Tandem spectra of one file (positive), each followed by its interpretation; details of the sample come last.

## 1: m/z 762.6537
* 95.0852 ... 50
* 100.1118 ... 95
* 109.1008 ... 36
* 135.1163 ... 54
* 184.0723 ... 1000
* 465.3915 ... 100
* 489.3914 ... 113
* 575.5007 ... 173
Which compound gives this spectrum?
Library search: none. Formula: undetermined. Fragments with one fitting formula: 135.1163 C10H15+, 100.1118 C6H14N+, 95.0852 C7H11+. Elutes at 65.8 min.

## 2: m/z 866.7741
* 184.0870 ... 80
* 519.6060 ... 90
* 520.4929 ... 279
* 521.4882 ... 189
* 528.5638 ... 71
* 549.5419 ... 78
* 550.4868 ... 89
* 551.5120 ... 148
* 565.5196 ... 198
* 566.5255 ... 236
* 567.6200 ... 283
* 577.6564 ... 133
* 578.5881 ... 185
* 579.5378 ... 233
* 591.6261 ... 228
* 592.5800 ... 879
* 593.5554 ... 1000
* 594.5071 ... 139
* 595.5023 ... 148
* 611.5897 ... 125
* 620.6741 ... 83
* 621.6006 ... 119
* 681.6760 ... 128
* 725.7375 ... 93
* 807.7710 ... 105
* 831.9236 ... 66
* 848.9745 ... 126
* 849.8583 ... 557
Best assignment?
Tentative composition C53H104NO7+. Another ion of the same compound would help confirm this. Elutes at 66.0 min.

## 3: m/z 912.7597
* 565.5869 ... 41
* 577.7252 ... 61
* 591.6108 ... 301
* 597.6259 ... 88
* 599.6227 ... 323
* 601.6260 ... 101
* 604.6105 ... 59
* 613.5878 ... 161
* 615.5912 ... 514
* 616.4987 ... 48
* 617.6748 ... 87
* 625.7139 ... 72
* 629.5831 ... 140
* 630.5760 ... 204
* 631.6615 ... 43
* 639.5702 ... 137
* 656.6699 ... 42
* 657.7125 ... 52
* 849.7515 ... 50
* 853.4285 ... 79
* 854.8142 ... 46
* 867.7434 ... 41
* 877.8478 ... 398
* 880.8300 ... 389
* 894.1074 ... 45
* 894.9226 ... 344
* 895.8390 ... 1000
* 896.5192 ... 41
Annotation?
Tentative composition C55H103NNaO7+. Another ion of the same compound would help confirm this. Elutes at 64.9 min.

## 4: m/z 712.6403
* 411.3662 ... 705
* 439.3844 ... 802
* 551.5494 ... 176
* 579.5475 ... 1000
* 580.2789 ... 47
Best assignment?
C43H86NO6+; most likely C43H82O6 as [M+NH4]+. No structure assigned. Elutes at 66.5 min.

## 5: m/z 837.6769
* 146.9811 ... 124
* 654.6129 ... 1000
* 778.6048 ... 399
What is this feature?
Likely the lipid SM 42:1;O2 (C47H95N2O6P, [M+Na]+). Confidence 0.83. Elutes at 65.9 min.
Peak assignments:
- 778.6048 C44H86NNaO6P+ (loss of C3H9N)
- 146.9811 C2H5NaO4P+

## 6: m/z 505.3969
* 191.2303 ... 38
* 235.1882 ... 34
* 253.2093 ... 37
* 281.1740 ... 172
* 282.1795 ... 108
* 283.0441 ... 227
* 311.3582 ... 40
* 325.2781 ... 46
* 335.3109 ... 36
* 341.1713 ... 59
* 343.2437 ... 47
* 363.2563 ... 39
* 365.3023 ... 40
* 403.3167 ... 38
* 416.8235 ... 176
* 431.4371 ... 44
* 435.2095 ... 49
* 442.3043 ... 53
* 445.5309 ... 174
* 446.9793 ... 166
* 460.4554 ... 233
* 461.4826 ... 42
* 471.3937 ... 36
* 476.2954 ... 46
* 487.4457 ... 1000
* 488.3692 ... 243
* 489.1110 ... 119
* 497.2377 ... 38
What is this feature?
Tentative composition C30H53N2O4+. Some main peaks are unassigned, so the spectrum may be mixed. Elutes at 65.8 min.

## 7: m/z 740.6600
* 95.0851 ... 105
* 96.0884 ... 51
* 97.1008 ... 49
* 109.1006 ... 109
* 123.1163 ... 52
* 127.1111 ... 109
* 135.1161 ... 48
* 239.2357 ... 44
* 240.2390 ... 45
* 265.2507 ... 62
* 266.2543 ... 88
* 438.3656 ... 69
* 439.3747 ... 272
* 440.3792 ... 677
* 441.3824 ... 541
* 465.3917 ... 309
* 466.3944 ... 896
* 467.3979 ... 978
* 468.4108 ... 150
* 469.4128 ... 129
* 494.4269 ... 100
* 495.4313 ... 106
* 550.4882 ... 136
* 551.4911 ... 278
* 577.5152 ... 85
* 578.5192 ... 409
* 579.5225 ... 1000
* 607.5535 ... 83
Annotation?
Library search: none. Formula: undetermined. Fragments with one fitting formula: 127.1111 C8H15O+, 123.1163 C9H15+, 109.1006 C8H13+, 95.0851 C7H11+. Elutes at 66.4 min.

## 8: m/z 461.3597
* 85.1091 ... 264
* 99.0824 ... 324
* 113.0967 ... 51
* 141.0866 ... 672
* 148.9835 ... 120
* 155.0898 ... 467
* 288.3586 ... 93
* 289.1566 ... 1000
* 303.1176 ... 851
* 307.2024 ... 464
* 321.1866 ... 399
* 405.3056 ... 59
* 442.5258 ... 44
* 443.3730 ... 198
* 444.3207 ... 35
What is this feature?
The ion is C29H49O4+. A better scan would help confirm this. Some main peaks are unassigned, so the spectrum may be mixed. Elutes at 65.3 min.

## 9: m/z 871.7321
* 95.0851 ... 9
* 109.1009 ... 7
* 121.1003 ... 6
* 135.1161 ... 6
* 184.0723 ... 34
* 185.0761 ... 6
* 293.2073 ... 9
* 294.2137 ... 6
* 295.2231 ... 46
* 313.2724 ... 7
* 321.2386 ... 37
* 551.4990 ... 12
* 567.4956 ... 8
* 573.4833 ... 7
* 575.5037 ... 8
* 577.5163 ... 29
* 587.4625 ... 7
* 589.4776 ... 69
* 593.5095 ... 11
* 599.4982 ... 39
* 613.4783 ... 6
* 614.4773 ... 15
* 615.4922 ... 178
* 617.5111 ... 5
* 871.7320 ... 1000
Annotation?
Tentative composition C53H100NaO7+. Elutes at 65.7 min.
Peak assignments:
- 871.7320 C53H100NaO7+ (precursor)
- 615.4922 C37H68NaO5+
- 599.4982 C37H68NaO4+
- 587.4625 C35H64NaO5+
- 321.2386 C18H34NaO3+
- 313.2724 C19H37O3+
- 295.2231 C16H32NaO3+
- 293.2073 C16H30NaO3+
- 184.0723 C9H12O4+•
- 95.0851 C7H11+

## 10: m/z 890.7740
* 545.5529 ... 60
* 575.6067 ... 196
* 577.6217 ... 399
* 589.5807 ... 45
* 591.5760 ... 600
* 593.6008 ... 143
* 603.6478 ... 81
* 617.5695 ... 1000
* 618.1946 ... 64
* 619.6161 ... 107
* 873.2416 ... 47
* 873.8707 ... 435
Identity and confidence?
The ion is C55H104NO7+. A better scan would help confirm this. Elutes at 66.3 min.

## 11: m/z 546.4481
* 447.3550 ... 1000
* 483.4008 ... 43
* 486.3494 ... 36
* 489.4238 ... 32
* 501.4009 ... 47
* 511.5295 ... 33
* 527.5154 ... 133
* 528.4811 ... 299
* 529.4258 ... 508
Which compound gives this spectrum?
Tentative composition C34H60NO4+. A better scan would help confirm this. Elutes at 65.4 min.

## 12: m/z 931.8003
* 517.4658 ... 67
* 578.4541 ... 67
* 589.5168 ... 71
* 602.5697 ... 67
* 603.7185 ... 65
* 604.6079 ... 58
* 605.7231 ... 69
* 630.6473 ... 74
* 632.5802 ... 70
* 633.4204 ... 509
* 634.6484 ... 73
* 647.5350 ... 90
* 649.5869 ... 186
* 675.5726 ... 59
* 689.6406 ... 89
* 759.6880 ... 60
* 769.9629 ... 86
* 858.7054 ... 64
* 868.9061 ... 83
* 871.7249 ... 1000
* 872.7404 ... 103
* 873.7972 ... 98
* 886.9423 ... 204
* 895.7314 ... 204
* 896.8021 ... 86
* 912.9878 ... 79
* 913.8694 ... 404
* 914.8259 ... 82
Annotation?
The ion is C57H107N2O7+. Another ion of the same compound would help confirm this. Elutes at 66.3 min.

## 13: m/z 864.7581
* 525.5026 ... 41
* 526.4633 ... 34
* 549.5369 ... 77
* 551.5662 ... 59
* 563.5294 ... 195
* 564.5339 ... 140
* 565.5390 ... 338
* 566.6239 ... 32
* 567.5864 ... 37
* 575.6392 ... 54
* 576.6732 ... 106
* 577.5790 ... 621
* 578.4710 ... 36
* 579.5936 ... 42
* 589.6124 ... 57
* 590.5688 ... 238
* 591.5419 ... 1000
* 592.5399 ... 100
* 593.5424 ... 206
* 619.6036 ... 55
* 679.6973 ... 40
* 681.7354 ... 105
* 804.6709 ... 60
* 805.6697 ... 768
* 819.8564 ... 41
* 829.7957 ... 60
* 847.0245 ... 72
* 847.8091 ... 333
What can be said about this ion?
Tentative composition C53H102NO7+. Another ion of the same compound would help confirm this. Elutes at 65.3 min.

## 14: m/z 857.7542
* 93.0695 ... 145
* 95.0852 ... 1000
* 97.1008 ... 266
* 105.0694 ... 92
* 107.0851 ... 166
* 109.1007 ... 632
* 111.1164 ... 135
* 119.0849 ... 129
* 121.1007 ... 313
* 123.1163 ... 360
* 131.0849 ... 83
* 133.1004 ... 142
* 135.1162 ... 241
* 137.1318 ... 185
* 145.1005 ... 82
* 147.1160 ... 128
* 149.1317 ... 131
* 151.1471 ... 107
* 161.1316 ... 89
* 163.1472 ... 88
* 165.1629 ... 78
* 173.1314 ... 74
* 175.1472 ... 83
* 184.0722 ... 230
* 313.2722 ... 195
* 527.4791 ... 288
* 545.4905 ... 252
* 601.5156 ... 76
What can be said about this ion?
C55H101O6+; most likely C55H100O6 as [M+H]+. No structure assigned. Confidence 0.71. Elutes at 65.8 min.
Peak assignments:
- 601.5156 C39H69O4+
- 545.4905 C36H65O3+
- 527.4791 C36H63O2+
- 313.2722 C19H37O3+
- 184.0722 C9H12O4+•
- 175.1472 C13H19+
- 173.1314 C13H17+
- 165.1629 C12H21+
- 163.1472 C12H19+
- 161.1316 C12H17+
- 151.1471 C11H19+
- 149.1317 C11H17+
- 147.1160 C11H15+
- 145.1005 C11H13+
- 137.1318 C10H17+
- 135.1162 C10H15+
- 133.1004 C10H13+
- 131.0849 C10H11+
- 123.1163 C9H15+
- 121.1007 C9H13+
- 119.0849 C9H11+
- 111.1164 C8H15+
- 109.1007 C8H13+
- 107.0851 C8H11+
- 105.0694 C8H9+
- 97.1008 C7H13+
- 95.0852 C7H11+
- 93.0695 C7H9+

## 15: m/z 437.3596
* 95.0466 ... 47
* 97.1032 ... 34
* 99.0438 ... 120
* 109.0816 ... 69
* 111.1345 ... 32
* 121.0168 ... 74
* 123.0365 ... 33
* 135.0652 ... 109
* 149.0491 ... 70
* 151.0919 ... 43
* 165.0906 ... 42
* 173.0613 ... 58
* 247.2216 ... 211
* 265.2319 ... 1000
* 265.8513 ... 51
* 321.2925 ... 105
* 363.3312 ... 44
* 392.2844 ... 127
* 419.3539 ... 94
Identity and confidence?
The ion is C27H49O4+. A better scan would help confirm this. Some main peaks are unassigned, so the spectrum may be mixed. Elutes at 65.0 min.

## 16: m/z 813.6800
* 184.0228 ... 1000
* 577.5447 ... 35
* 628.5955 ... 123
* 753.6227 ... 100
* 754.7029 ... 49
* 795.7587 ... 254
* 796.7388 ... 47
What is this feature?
Tentative composition C47H94N2O6P+. A better scan would help confirm this. Elutes at 65.0 min.

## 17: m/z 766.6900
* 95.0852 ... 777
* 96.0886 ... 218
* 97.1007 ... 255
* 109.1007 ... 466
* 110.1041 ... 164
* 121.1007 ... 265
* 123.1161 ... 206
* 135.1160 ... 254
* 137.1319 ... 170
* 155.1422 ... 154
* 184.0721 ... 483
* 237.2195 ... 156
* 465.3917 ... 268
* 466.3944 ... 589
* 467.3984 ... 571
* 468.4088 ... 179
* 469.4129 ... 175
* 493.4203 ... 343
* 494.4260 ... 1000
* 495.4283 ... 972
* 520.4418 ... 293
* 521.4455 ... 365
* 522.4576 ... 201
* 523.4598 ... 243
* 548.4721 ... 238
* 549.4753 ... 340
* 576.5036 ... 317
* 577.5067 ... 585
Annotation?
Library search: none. Formula: undetermined. Fragments with one fitting formula: 155.1422 C10H19O+, 137.1319 C10H17+, 135.1160 C10H15+, 123.1161 C9H15+, 121.1007 C9H13+, 109.1007 C8H13+, 97.1007 C7H13+, 95.0852 C7H11+. Elutes at 66.4 min.

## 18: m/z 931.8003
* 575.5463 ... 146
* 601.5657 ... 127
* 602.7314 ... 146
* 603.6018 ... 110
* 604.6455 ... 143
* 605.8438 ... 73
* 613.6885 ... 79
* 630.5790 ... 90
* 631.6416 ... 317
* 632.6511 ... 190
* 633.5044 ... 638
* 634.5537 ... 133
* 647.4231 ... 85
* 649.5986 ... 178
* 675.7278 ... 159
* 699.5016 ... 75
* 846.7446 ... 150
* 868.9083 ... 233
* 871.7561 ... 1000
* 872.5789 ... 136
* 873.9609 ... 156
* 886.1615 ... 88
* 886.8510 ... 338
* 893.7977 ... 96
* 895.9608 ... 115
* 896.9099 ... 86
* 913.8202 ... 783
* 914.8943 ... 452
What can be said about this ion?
Tentative composition C57H107N2O7+. Another ion of the same compound would help confirm this. Elutes at 65.1 min.

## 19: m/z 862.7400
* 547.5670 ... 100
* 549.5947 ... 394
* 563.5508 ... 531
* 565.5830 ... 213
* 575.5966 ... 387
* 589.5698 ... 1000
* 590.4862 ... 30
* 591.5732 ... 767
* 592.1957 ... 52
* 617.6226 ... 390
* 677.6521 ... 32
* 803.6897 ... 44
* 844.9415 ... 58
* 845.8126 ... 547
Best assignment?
Tentative composition C53H100NO7+. A better scan would help confirm this. Elutes at 64.8 min.

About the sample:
Sample origin: Mus musculus
MS platform: LTQ Orbitrap Velos
Time: 2 days
Material: lung
Method: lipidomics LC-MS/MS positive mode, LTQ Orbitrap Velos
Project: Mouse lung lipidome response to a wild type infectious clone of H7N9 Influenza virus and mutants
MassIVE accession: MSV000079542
